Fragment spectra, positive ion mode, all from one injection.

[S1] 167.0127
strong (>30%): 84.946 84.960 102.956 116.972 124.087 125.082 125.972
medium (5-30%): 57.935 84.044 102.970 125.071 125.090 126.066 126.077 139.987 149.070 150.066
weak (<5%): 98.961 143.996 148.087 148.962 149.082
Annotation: Unknown. Retention 9.7 min.

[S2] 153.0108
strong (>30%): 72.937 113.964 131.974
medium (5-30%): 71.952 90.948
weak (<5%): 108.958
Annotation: Reads as inorganic or metal-containing ion. Retention 6.7 min.

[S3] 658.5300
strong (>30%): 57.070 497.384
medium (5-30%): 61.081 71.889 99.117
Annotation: No confident match or formula. Retention 10.2 min.

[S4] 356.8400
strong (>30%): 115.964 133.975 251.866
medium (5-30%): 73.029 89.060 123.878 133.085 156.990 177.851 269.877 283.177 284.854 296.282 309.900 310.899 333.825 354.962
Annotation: Reads as inorganic or metal-containing ion. Retention 9.0 min.

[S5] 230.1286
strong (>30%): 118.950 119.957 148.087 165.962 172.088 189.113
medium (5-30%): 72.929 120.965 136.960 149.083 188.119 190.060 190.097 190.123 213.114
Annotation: Precursor loses C2H2O to 188.119. Retention 9.2 min.

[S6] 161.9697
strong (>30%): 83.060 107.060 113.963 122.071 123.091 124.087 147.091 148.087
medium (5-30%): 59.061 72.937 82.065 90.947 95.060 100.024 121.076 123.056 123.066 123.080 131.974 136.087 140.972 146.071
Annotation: Not annotated. Retention 9.1 min.

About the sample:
Instrument: Q Exactive
Run type: blank
Method: C18 RP-UHPLC positive, Q Exactive
Project: cheese cultures - Jan 2018
